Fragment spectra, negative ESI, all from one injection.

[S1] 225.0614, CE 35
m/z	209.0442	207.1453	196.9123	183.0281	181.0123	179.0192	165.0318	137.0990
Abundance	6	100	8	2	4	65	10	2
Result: Ion formula probably C7H13O8-. This ion alone may not settle the call. Some main peaks are unassigned, so the spectrum may be mixed. Observed at 64.7 min.

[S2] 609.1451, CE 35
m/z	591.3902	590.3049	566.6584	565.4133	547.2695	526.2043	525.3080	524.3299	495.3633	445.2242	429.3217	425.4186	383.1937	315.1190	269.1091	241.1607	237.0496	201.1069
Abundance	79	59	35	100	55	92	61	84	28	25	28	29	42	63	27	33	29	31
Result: Ion formula probably C27H29O16-. Some main peaks are unassigned, so the spectrum may be mixed. Observed at 64.7 min.

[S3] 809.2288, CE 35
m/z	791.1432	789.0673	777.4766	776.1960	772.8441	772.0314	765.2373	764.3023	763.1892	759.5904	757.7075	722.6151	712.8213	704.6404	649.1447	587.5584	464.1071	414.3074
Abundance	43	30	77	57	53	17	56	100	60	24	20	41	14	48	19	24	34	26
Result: Neutral losses: CO2 to 765.2373, C2H6O to 763.1892. Observed at 65.2 min.

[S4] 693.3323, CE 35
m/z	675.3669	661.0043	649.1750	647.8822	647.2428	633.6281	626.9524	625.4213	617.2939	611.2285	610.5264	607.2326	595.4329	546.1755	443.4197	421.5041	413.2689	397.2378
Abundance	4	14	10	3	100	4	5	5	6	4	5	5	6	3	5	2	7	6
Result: Ion formula probably C32H53O16-. A better scan would help confirm this. Some main peaks are unassigned, so the spectrum may be mixed. Observed at 65.4 min.

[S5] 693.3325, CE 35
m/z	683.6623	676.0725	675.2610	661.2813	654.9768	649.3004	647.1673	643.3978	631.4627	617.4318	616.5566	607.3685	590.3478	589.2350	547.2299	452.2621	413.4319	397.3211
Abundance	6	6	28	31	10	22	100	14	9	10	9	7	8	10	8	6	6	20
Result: Ion formula probably C32H53O16-. A better scan would help confirm this. Some main peaks are unassigned, so the spectrum may be mixed. Observed at 65.5 min.

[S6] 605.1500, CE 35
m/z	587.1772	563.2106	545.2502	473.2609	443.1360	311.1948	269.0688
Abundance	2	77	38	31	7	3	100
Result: Ion formula probably C28H29O15-. Some main peaks are unassigned, so the spectrum may be mixed. Observed at 65.5 min.

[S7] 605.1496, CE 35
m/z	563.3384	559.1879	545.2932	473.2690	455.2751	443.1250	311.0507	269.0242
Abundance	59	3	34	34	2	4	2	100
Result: Ion formula C28H29O15-; adduct and structure open. A better scan would help confirm this. Some main peaks are unassigned, so the spectrum may be mixed. Observed at 65.6 min.

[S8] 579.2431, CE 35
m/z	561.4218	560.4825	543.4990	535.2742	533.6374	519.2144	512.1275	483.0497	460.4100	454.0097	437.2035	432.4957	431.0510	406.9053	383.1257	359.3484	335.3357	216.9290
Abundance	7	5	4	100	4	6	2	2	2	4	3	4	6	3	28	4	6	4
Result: Candidate ion formulas, none certain: C31H36FN4O4S- 0.11. Observed at 65.6 min.

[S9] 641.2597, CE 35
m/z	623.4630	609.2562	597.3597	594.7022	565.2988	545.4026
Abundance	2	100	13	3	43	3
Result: Candidate ion formulas, none certain: C36H38FN4O4S- 0.11. Observed at 65.7 min.

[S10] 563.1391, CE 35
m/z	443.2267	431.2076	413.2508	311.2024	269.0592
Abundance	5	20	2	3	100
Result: Ion formula probably C26H27O14-. A better scan would help confirm this. The spectrum may be mixed. Observed at 65.7 min.

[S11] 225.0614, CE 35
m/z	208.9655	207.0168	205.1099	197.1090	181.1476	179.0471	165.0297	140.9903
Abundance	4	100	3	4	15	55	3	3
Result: Ion formula probably C7H13O8-. Some main peaks are unassigned, so the spectrum may be mixed. Observed at 65.7 min.

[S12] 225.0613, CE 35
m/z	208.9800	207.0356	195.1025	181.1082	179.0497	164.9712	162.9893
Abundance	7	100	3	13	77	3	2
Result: Ion formula probably C7H13O8-. A better scan would help confirm this. Some main peaks are unassigned, so the spectrum may be mixed. The spectrum may be mixed. Observed at 65.8 min.

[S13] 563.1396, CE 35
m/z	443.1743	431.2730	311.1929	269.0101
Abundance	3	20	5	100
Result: Ion formula probably C26H27O14-. Estimated probability 0.64. The spectrum may be mixed. Observed at 65.8 min.
Chance of each structure for C26H28O14 [M-H]-: Schaftoside, O=c1cc(-c2ccc(O)cc2)oc2c(C3OCC(O)C(O)C3O)c(O)c(C3OC(CO)C(O)C(O)C3O)c(O)c12 (0.17); none of these (0.83)

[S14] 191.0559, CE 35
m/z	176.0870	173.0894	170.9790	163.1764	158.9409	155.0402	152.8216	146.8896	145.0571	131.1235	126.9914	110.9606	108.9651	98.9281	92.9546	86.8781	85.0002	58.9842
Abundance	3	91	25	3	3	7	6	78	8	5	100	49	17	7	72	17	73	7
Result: Ion formula probably C7H11O6-. Some main peaks are unassigned, so the spectrum may be mixed. Observed at 65.9 min.

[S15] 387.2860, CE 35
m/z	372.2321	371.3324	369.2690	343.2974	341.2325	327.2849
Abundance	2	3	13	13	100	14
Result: Neutral losses: CO2 to 343.2974. Candidate ion formulas, none certain: C20H39N2O5- 0.58. Top candidate: [M-H]- of C20H40N2O5. If C20H39N2O5-: assigned ions: 343.2974 C19H39N2O3-, 341.2325 C19H33O5-. Observed at 66.1 min.

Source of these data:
Listed for the study as a whole: Petroselinum crispum, blank sample
Instrument: LTQ-FT (Thermo Fisher Scientific)
This injection: treatment: cultivation shelf grown, 34S labeled; organism: Petroselinum crispum; tissue: shoot; cultivar: Paramount
Data set: LC-MS analysis of parsley
